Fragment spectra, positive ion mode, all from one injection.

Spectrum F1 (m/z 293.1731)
293.1722 | 100 = precursor
125.0961 | 22 = C8H13O+ (C7H13NaO3 lost)
275.2000 | 18
127.1117 | 13 = C8H15O+ (C7H11NaO3 lost)
149.0961 | 12 = C10H13O+ (C5H13NaO3 lost)
93.0699 | 12 = C7H9+
189.1273 | 11 = C13H17O+ (C2H9NaO3 lost)
107.0855 | 11 = C8H11+ (C7H15NaO4 lost)
123.0804 | 11 = C8H11O+ (C7H15NaO3 lost)
95.0855 | 10 = C7H11+ (C8H15NaO4 lost)
81.0700 | 10 = C6H9+
71.0494 | 10 = C4H7O+
151.1119 | 9 = C10H15O+ (C5H11NaO3 lost)
119.0855 | 9 = C9H11+ (C6H15NaO4 lost)
121.1011 | 8 = C9H13+ (C6H13NaO4 lost)
133.1010 | 8 = C10H13+ (C5H13NaO4 lost)
105.0699 | 8 = C8H9+ (C7H17NaO4 lost)
99.0805 | 7 = C6H11O+ (C9H15NaO3 lost)
147.1167 | 7 = C11H15+ (C4H11NaO4 lost)
109.0648 | 7 = C7H9O+ (C8H17NaO3 lost)
109.1012 | 7 = C8H13+ (C7H13NaO4 lost)
155.1067 | 6 = C9H15O2+ (C6H11NaO2 lost)
99.0440 | 6 = C5H7O2+ (C10H19NaO2 lost)
145.1015 | 6 = C11H13+ (C4H13NaO4 lost)
137.0963 | 5 = C9H13O+ (C6H13NaO3 lost)
67.0546 | 5 = C5H7+
69.0338 | 5 = C4H5O+
79.0543 | 5 = C6H7+
Result: Ion C15H26NaO4+, likely [M+Na]+ of C15H26O4; structure open. A better scan would help confirm this. Retention 243 s.

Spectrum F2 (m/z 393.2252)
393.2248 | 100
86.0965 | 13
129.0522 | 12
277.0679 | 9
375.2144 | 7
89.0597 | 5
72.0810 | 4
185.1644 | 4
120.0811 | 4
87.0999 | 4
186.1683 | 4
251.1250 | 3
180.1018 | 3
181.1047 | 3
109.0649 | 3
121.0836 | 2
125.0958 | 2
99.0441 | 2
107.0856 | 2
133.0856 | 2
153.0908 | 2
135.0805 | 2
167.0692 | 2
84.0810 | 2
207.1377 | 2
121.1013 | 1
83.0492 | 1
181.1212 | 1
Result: Losses from the precursor: H2O to 375.2144. Small ions: 135.0805 C9H11O+, 133.0856 C6H13O3+, 125.0958 C8H13O+, 121.1013 C9H13+, 120.0811 C8H10N+, 109.0649 C7H9O+, 107.0856 C8H11+, 99.0441 C5H7O2+, 89.0597 C4H9O2+, 86.0965 C5H12N+, 84.0810 C5H10N+, 83.0492 C5H7O+, 72.0810 C4H10N+. Often a marker: 133.0856 (polyethylene glycol unit), 120.0811 (phenylalanine immonium), 89.0597 (polyethylene glycol unit); isomers are possible. Retention 220 s.

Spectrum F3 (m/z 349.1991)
349.1990 | 100 = precursor
251.1254 | 12 = C12H20NaO4+ (C6H10O lost)
331.1916 | 4
109.1012 | 2 = C8H13+
149.0959 | 2 = C10H13O+
99.0441 | 2 = C5H7O2+
95.0856 | 2 = C7H11+
107.0854 | 2 = C8H11+
209.0788 | 2 = C9H14NaO4+ (C9H16O lost)
119.0856 | 2 = C9H11+
123.0806 | 2 = C8H11O+
81.0701 | 2 = C6H9+
121.1009 | 2 = C9H13+
159.1170 | 2 = C12H15+ (C6H15NaO5 lost)
135.0804 | 2 = C9H11O+
133.1012 | 2 = C10H13+
93.0700 | 2 = C7H9+
163.1118 | 2 = C11H15O+ (C7H15NaO4 lost)
305.1714 | 2 = C16H26NaO4+ (C2H4O lost)
165.0908 | 2 = C10H13O2+ (C8H17NaO3 lost)
257.1285 | 2
145.1014 | 2 = C11H13+
275.1392 | 2
161.0966 | 1 = C11H13O+ (C7H17NaO4 lost)
109.0649 | 1 = C7H9O+
125.0962 | 1 = C8H13O+
285.1230 | 1
147.1164 | 1 = C11H15+
Result: Ion formula probably C18H30NaO5+. A better scan would help confirm this. Retention 244 s.

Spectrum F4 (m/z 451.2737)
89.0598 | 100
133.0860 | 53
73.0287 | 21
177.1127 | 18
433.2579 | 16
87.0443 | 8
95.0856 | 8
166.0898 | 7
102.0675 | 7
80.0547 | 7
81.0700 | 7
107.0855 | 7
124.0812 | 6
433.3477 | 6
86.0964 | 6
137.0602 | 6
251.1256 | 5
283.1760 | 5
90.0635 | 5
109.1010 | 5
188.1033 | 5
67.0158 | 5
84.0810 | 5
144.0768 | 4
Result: Small ions: 137.0602 C8H9O2+, 133.0860 C6H13O3+, 107.0855 C8H11+, 95.0856 C7H11+, 89.0598 C4H9O2+, 87.0443 C4H7O2+, 86.0964 C5H12N+, 81.0700 C6H9+, 73.0287 C3H5O2+. Often a marker: 133.0860 (polyethylene glycol unit), 89.0598 (polyethylene glycol unit); isomers are possible. Retention 229 s.

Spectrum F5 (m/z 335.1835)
335.1823 | 100 = precursor
317.2082 | 16
125.0960 | 11 = C8H13O+
95.0855 | 7 = C7H11+
107.0856 | 6 = C8H11+
123.0806 | 5 = C8H11O+
109.0647 | 5 = C7H9O+
121.1011 | 4 = C9H13+
207.1374 | 4 = C13H19O2+ (C4H9NaO3 lost)
93.0700 | 4 = C7H9+
105.0698 | 4 = C8H9+
133.1009 | 4 = C10H13+
151.1119 | 4 = C10H15O+ (C7H13NaO4 lost)
81.0699 | 4 = C6H9+
99.0442 | 4 = C5H7O2+
85.0648 | 4 = C5H9O+
171.1169 | 3 = C13H15+ (C4H13NaO5 lost)
135.0800 | 3 = C9H11O+
109.1012 | 3 = C8H13+
119.0855 | 3 = C9H11+
151.0751 | 3 = C9H11O2+ (C8H17NaO3 lost)
193.0495 | 3
317.1732 | 3 = C17H26NaO4+ (H2O lost)
163.1116 | 3 = C11H15O+ (C6H13NaO4 lost)
235.0944 | 3 = C11H16NaO4+ (C6H12O lost)
121.0645 | 3 = C8H9O+
111.0805 | 3 = C7H11O+
71.0495 | 3 = C4H7O+
Result: Ion formula probably C17H28NaO5+. This ion alone may not settle the call. Retention 248 s.

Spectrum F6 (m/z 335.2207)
335.2198 | 100 = precursor
317.2094 | 15
125.0961 | 9 = C8H13O+
123.0802 | 6 = C8H11O+
109.0649 | 5 = C7H9O+
317.1742 | 5
95.0855 | 5 = C7H11+
151.0750 | 5 = C9H11O2+ (C11H20O2 lost)
81.0700 | 4 = C6H9+
99.0438 | 4 = C5H7O2+
121.1012 | 4 = C9H13+
189.1270 | 4 = C13H17O+ (C7H14O3 lost)
119.0853 | 4 = C9H11+
235.0938 | 4
107.0855 | 4 = C8H11+
193.0493 | 4 = C10H9O4+ (C10H22 lost)
133.1011 | 4 = C10H13+
151.1120 | 3 = C10H15O+ (C10H16O3 lost)
135.0802 | 3 = C9H11O+
145.1013 | 3 = C11H13+ (C9H18O4 lost)
149.0960 | 3 = C10H13O+ (C10H18O3 lost)
93.0698 | 3 = C7H9+
161.0960 | 3 = C11H13O+ (C9H18O3 lost)
111.0804 | 3 = C7H11O+
85.0649 | 3 = C5H9O+
207.1380 | 3 = C13H19O2+ (C7H12O2 lost)
163.1118 | 3 = C11H15O+ (C9H16O3 lost)
69.0338 | 3 = C4H5O+
Result: The ion is C20H31O4+. Retention 247 s.

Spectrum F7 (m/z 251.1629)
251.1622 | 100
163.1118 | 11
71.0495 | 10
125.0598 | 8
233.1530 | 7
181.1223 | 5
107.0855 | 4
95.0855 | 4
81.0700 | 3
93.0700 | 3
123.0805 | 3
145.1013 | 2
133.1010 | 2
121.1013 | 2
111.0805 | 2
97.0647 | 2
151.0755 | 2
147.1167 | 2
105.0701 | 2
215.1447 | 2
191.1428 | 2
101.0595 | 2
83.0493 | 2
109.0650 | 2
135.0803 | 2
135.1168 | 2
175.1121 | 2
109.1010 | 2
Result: Losses from the precursor: H2O to 233.1530, C2H4O2 to 191.1428. Small ions: 163.1118 C11H15O+, 151.0755 C9H11O2+, 147.1167 C11H15+, 145.1013 C11H13+, 135.1168 C10H15+, 135.0803 C9H11O+, 133.1010 C10H13+, 125.0598 C7H9O2+, 123.0805 C8H11O+, 121.1013 C9H13+, 111.0805 C7H11O+, 109.1010 C8H13+, 109.0650 C7H9O+, 107.0855 C8H11+, 105.0701 C8H9+, 101.0595 C5H9O2+, 97.0647 C6H9O+, 95.0855 C7H11+, 93.0700 C7H9+, 83.0493 C5H7O+, 81.0700 C6H9+, 71.0495 C4H7O+. Retention 245 s.

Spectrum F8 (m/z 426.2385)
120.0808 | 100 = C8H10N+
86.0966 | 21 = C5H12N+
233.1650 | 19 = C14H21N2O+ (C10H11NO3 lost)
267.1492 | 17 = C17H19N2O+ (C7H13NO3 lost)
279.1706 | 5 = C15H23N2O3+ (C9H9NO lost)
261.1603 | 4 = C15H21N2O2+ (C9H11NO2 lost)
Result: [M+H]+ of C24H31N3O4; a weak lead is Leu-Phe-Phe, CC(C)CC(N)C(=O)NC(Cc1ccccc1)C(=O)NC(Cc1ccccc1)C(=O)O or something close to it. Retention 221 s.
Ranked candidates for C24H31N3O4 [M+H]+: Phe-Leu-Phe, CC(C)CC(NC(=O)C(N)Cc1ccccc1)C(=O)NC(Cc1ccccc1)C(=O)O: 0.25; Leu-Phe-Phe, CC(C)CC(N)C(=O)NC(Cc1ccccc1)C(=O)NC(Cc1ccccc1)C(=O)O: 0.14; Phe-Phe-Leu, CC(C)CC(NC(=O)C(Cc1ccccc1)NC(=O)C(N)Cc1ccccc1)C(=O)O: 0.04; Phe-Ile-Phe, CCC(C)C(NC(=O)C(N)Cc1ccccc1)C(=O)NC(Cc1ccccc1)C(=O)O: 0.03; other: 0.54

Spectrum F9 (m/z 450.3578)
450.3576 | 100 = precursor
89.0598 | 62
133.0860 | 31
73.0287 | 18 = C3H5O2+
102.0676 | 12
177.1120 | 12
80.0546 | 11
87.0442 | 8 = C4H7O2+
95.0856 | 5 = C7H11+
58.0418 | 5
81.0701 | 4 = C6H9+
124.0807 | 4
109.1012 | 4 = C8H13+
432.3471 | 4 = C27H46NO3+ (H2O lost)
221.1380 | 4
107.0857 | 4 = C8H11+
90.0629 | 3
155.0990 | 3
159.1166 | 3 = C12H15+
73.0653 | 3 = C4H9O+
Result: Ion formula probably C27H48NO4+. Retention 229 s.
Ranked candidates for C27H44O4 [M+NH4]+: Calcitetrol, C=C1C(=CC=C2CCCC3(C)C2CCC3C(C)CCC(O)C(C)(C)O)CC(O)CC1O: 0.25; 1alpha,23S,25-trihydroxycholecalciferol, C=C1C(=CC=C2CCCC3(C)C2CCC3C(C)CC(O)CC(C)(C)O)CC(O)CC1O: 0.14; 23,25,26-trihydroxycalciol, C=C1CCC(O)CC1=CC=C1CCCC2(C)C1CCC2C(C)CC(O)CC(C)(O)CO: 0.03; other: 0.58

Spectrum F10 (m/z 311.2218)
293.2332 | 100
107.0856 | 54 = C8H11+
127.1117 | 48 = C8H15O+ (C10H16O3 lost)
193.1586 | 45 = C13H21O+ (C5H10O3 lost)
125.0961 | 38 = C8H13O+ (C10H18O3 lost)
155.1067 | 36 = C9H15O2+ (C9H16O2 lost)
175.1480 | 34 = C13H19+ (C5H12O4 lost)
71.0495 | 33 = C4H7O+
189.1273 | 33
123.0804 | 30 = C8H11O+ (C10H20O3 lost)
211.1689 | 30 = C13H23O2+ (C5H8O2 lost)
109.1012 | 27 = C8H13+
99.0804 | 26 = C6H11O+
147.1169 | 25 = C11H15+ (C7H16O4 lost)
275.1998 | 25 = C18H27O2+ (2 H2O lost)
93.0699 | 24 = C7H9+
105.0701 | 23 = C8H9+
165.1277 | 23 = C11H17O+ (C7H14O3 lost)
127.0754 | 19 = C7H11O2+ (C11H20O2 lost)
257.1900 | 17 = C18H25O+ (3 H2O lost)
151.1120 | 17 = C10H15O+ (C8H16O3 lost)
119.0857 | 16 = C9H11+ (C9H20O4 lost)
85.0650 | 16 = C5H9O+
95.0857 | 15 = C7H11+
149.0962 | 15 = C10H13O+ (C8H18O3 lost)
133.1012 | 15 = C10H13+ (C8H18O4 lost)
81.0700 | 15 = C6H9+
99.0443 | 14 = C5H7O2+
Result: The ion is C18H31O4+. Retention 233 s.

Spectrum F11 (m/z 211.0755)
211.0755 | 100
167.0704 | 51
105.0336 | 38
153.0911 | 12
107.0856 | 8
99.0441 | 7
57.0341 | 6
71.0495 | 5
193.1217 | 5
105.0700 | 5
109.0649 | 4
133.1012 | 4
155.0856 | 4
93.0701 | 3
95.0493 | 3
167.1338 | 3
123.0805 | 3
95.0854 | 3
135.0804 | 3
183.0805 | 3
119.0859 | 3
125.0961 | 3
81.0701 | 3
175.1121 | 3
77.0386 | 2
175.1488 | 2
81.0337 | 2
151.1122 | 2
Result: Ion C14H11O2+, likely [M+H]+ of C14H10O2; structure open. Retention 219 s.

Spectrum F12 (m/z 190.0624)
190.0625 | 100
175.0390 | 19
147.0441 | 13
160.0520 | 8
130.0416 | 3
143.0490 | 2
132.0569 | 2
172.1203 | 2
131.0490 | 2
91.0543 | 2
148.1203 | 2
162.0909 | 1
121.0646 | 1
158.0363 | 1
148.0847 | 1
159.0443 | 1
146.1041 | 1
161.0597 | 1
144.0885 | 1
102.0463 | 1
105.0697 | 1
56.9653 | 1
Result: Probably not a sample metabolite as such: calcium adduct ion, CaC5H14N2O3+. Retention 240 s.

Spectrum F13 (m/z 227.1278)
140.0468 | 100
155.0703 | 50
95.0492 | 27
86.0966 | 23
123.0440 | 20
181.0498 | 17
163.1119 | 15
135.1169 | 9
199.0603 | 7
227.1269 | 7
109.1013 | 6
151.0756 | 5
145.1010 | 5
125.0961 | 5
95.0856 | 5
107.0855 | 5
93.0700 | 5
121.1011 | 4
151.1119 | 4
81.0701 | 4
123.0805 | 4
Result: Losses from the precursor: CH2O2 + H2O to 163.1119. Small ions: 163.1119 C11H15O+, 155.0703 C8H11O3+, 151.0756 C9H11O2+, 135.1169 C10H15+, 125.0961 C8H13O+, 123.0440 C7H7O2+, 109.1013 C8H13+, 95.0492 C6H7O+, 86.0966 C5H12N+. Often a marker: 86.0966 (leucine or isoleucine immonium); isomers are possible. Retention 236 s.

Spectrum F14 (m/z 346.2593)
60.0449 | 100 = C2H6NO+
346.2598 | 15 = precursor
173.1172 | 11 = C9H17O3+ (C9H19NO2 lost)
211.1328 | 9
160.1332 | 9 = C8H18NO2+ (C10H18O3 lost)
142.1227 | 9 = C8H16NO+
196.1331 | 7
232.1544 | 5 = C11H22NO4+ (C7H14O lost)
99.0804 | 5 = C6H11O+
214.1438 | 4 = C11H20NO3+ (C7H16O2 lost)
139.1117 | 4 = C9H15O+
Result: Ion formula probably C18H36NO5+. A better scan would help confirm this. Retention 227 s.

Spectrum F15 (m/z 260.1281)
260.1272 | 100 = precursor
164.0706 | 14 = C9H10NO2+ (C6H8O lost)
232.1322 | 12 = C14H18NO2+ (CO lost)
232.1523 | 12
122.0600 | 12 = C7H8NO+ (C8H10O2 lost)
190.0855 | 5 = C11H12NO2+ (C4H6O lost)
204.1377 | 5 = C13H18NO+ (C2O2 lost)
204.1021 | 4 = C12H14NO2+ (C3H4O lost)
94.0652 | 2 = C6H8N+ (C9H10O3 lost)
136.0756 | 2 = C8H10NO+ (C7H8O2 lost)
67.0545 | 2 = C5H7+ (C10H11NO3 lost)
214.1229 | 2 = C14H16NO+ (CH2O2 lost)
95.0492 | 1 = C6H7O+ (C9H11NO2 lost)
245.1038 | 1
176.1074 | 1 = C11H14NO+ (C4H4O2 lost)
120.0810 | 1 = C8H10N+ (C7H8O3 lost)
190.1045 | 1
79.0544 | 1 = C6H7+ (C9H11NO3 lost)
175.0994 | 1
215.1256 | 1
203.0944 | 1
189.1139 | 1
217.1428 | 1
242.1172 | 1 = C15H16NO2+ (H2O lost)
123.0619 | 1
217.1058 | 1
231.1501 | 1
138.0908 | 1 = C8H12NO+ (C7H6O2 lost)
Result: Ion formula probably C15H18NO3+. This ion alone may not settle the call. Retention 235 s.

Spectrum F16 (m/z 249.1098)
249.1096 | 100 = precursor
145.1012 | 17 = C11H13+ (CH5NaO4 lost)
185.1324 | 10
157.1014 | 10 = C12H13+ (H5NaO4 lost)
173.1326 | 9
175.1118 | 9 = C12H15O+ (H3NaO3 lost)
203.1430 | 9
231.1379 | 6
143.0855 | 5 = C11H11+ (CH7NaO4 lost)
189.1275 | 4
131.0854 | 4 = C10H11+ (C2H7NaO4 lost)
107.0855 | 4 = C8H11+ (C4H7NaO4 lost)
105.0700 | 4 = C8H9+ (C4H9NaO4 lost)
147.1165 | 3 = C11H15+ (CH3NaO4 lost)
219.1378 | 3
93.0699 | 3 = C7H9+ (C5H9NaO4 lost)
191.1061 | 3 = C12H15O2+ (H3NaO2 lost)
221.1539 | 3
119.0856 | 3 = C9H11+ (C3H7NaO4 lost)
133.1012 | 3 = C10H13+ (C2H5NaO4 lost)
163.1116 | 3 = C11H15O+ (CH3NaO3 lost)
171.1166 | 3
81.0701 | 3 = C6H9+ (C6H9NaO4 lost)
129.0697 | 3 = C10H9+ (C2H9NaO4 lost)
213.1272 | 2
121.1012 | 2 = C9H13+ (C3H5NaO4 lost)
95.0493 | 2 = C6H7O+ (C6H11NaO3 lost)
95.0856 | 2 = C7H11+ (C5H7NaO4 lost)
Result: Ion C12H18NaO4+, likely [M+Na]+ of C12H18O4; structure open. A better scan would help confirm this. Retention 235 s.

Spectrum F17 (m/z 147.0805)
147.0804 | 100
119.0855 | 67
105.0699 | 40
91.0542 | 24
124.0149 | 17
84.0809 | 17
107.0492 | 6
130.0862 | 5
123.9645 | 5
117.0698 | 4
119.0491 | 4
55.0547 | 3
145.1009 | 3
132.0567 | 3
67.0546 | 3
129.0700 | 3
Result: Losses from the precursor: CO to 119.0855, C2H2O to 105.0699. Small ions: 119.0855 C9H11+, 117.0698 C9H9+, 107.0492 C7H7O+, 105.0699 C8H9+, 91.0542 C7H7+, 84.0809 C5H10N+. Often a marker: 91.0542 (benzyl or tropylium), 84.0809 (lysine or pipecolate immonium); isomers are possible. Retention 238 s.

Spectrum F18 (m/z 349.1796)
173.0597 | 100 = C11H9O2+ (C12H16O lost)
107.0492 | 92 = C7H7O+
147.0803 | 17 = C10H11O+
133.0648 | 16 = C9H9O+
145.0647 | 15 = C10H9O+
187.1116 | 10 = C13H15O+ (C10H10O2 lost)
189.1271 | 10 = C13H17O+ (C10H8O2 lost)
185.0961 | 6 = C13H13O+ (C10H12O2 lost)
331.1893 | 5
121.0646 | 5 = C8H9O+
123.0803 | 5 = C8H11O+
305.1512 | 4
99.0439 | 4 = C5H7O2+
213.0909 | 4 = C14H13O2+ (C9H12O lost)
171.0806 | 4 = C12H11O+ (C11H14O2 lost)
Result: Ion formula probably C23H25O3+. Retention 237 s.

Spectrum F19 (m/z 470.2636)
345.1811 | 100 = C19H25N2O4+ (C7H11NO lost)
470.2651 | 85 = precursor
89.0599 | 39
133.0861 | 16
166.0858 | 12 = C9H12NO2+
83.0857 | 11 = C6H11+
126.0916 | 11 = C7H12NO+
55.0547 | 7 = C4H7+
180.1018 | 7 = C10H14NO2+
87.0440 | 6 = C4H7O2+
344.1740 | 4
Result: Ion formula probably C26H36N3O5+. May be an in-source fragment. Retention 224 s.

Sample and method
Source given for the study: environmental samples
MS platform: Q Exactive
Sample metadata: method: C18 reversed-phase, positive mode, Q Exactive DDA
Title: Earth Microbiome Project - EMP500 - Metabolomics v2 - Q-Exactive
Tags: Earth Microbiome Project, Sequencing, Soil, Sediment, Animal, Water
